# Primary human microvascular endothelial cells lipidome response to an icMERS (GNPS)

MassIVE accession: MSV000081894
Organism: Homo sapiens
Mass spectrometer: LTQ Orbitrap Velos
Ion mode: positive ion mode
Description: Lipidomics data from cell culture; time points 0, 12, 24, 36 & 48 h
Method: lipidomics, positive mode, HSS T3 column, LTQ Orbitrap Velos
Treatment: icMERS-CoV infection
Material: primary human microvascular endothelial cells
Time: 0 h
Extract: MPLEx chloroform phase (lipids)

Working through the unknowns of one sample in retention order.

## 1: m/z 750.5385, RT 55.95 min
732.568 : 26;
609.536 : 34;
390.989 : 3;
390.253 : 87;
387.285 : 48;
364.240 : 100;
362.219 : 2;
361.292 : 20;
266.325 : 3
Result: Ion C43H77NO7P+, likely [M+H]+ of C43H76NO7P; structure open. Class: Glycerophospholipids. A better scan would help confirm this. (p = 0.89).
Annotated peaks: m/z 609.536 C38H74O3P+ (loss of C5H3NO4)

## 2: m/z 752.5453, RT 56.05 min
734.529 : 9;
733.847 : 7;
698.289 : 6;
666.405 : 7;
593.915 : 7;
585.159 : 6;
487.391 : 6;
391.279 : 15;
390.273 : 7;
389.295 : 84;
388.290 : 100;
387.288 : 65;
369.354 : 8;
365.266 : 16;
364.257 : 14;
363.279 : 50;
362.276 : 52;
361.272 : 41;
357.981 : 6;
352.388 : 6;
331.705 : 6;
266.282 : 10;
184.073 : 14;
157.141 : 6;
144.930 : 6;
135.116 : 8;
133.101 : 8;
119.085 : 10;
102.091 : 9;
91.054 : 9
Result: Small ions: 135.116 C10H15+, 133.101 C10H13+, 119.085 C9H11+, 91.054 C7H7+.

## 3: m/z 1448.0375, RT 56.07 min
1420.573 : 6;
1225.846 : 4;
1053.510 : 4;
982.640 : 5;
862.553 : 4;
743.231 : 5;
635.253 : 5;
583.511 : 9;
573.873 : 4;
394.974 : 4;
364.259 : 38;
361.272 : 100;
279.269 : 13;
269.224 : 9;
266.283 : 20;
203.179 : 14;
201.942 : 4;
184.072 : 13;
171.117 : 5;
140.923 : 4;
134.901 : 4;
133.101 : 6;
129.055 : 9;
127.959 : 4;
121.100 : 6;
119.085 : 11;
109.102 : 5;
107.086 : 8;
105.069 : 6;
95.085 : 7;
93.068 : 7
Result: Tentatively the lipid PE O-36:5 (C41H74NO7P, [2M+H]+). Another ion of the same compound would help confirm this. (p = 0.52).
Annotated peaks: m/z 1225.846 C67H123N2O13P2+; m/z 364.259 C18H39NO4P+; m/z 361.272 C23H37O3+; m/z 266.283 C18H36N+; m/z 203.179 C15H23+; m/z 184.072 C5H15NO4P+; m/z 133.101 C10H13+; m/z 129.055 C6H9O3+; m/z 121.100 C9H13+; m/z 119.085 C9H11+; m/z 109.102 C8H13+; m/z 107.086 C8H11+; m/z 105.069 C8H9+; m/z 95.085 C7H11+
